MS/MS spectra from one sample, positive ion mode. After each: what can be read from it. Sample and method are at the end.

{"Title": 1, "SelectedIonMz": 834.5967, "peakList": [[86.0966,6,"C5H12N+"],[104.1062,6,"C5H14NO+"],[146.9793,15],[184.0733,100],[185.0741,4],[207.9995,34,"C5H7NO6P+"],[229.9670,4],[341.2962,4],[575.5039,8,"C37H67O4+"],[576.4902,5],[627.5449,4],[649.5134,6],[650.5173,9],[651.5475,7],[652.5425,4],[745.4909,6],[747.4949,7,"C43H72O8P+"],[773.5156,5],[774.5193,5],[832.5173,7],[832.6033,7],[834.6053,3,"C48H85NO8P+ precursor"]]}
Likely formula C48H84NO8P ([M+H]+, ion C48H85NO8P+). Likely class: Glycerophospholipids. tR 791 s.

{"Title": 2, "SelectedIonMz": 772.5811, "peakList": [[146.9799,4],[184.0721,100],[185.0744,13],[337.2747,15,"C21H37O3+"],[598.4763,3],[629.5460,6,"C41H73O4+"]]}
Ion formula probably C43H83NO8P+. tR 524 s.

{"Title": 3, "SelectedIonMz": 773.5805, "peakList": [[86.0976,6],[95.0848,5,"C7H11+"],[104.0594,5],[107.0836,6],[110.0599,5,"C6H8NO+"],[131.0829,5],[148.9965,10],[155.1444,6],[164.0084,7],[184.0728,100],[203.1821,7],[204.1870,5],[286.2753,6,"C17H36NO2+"],[311.3166,5],[330.2695,6],[337.2805,12],[342.3089,10],[362.2827,7],[628.5470,12],[629.4988,7],[629.5439,24],[630.5630,16]]}
Likely the lipid PC 34:3 (C42H78NO8P, [M+NH4]+). tR 590 s.

{"Title": 4, "SelectedIonMz": 797.5848, "peakList": [[124.9897,5],[146.9780,13],[184.0749,100],[185.0792,13],[186.0785,6],[187.0821,5],[249.1406,6],[457.2393,8],[459.2527,6,"C23H40O7P+"],[655.6021,7],[656.5866,6],[659.5655,5],[795.5309,6]]}
Likely the lipid PC 36:5 (C44H78NO8P, [M+NH4]+). tR 544 s.

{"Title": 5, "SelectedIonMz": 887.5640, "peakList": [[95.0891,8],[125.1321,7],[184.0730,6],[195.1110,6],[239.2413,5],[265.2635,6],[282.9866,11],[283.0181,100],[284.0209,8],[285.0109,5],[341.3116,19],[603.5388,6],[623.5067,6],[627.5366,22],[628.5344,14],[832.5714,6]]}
Ion formula probably C47H84O13P+. This ion alone may not settle the call. tR 792 s.

{"Title": 6, "SelectedIonMz": 834.6008, "peakList": [[86.0942,3],[124.9998,3],[129.0692,3],[146.9801,3],[183.9950,4],[184.0731,100],[185.0815,13,"C9H13O4+"],[263.2406,3],[339.2828,3],[341.2949,3],[575.5034,15,"C37H67O4+"],[576.5174,5],[649.5194,4],[651.5270,3]]}
Likely formula C48H84NO8P ([M+H]+, ion C48H85NO8P+). Likely class: Glycerophospholipids. tR 457 s.

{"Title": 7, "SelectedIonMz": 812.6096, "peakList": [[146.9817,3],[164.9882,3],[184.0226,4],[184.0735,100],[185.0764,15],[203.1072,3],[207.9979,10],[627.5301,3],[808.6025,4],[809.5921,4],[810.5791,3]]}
Ion formula probably C46H87NO8P+. tR 450 s.

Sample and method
MS platform: maXis
Method: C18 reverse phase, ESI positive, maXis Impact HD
Run type: blank
Dataset: Antibiotic Mice All Tissue
Tags: Antibiotics, Bile Acids, Mice tissue
Repository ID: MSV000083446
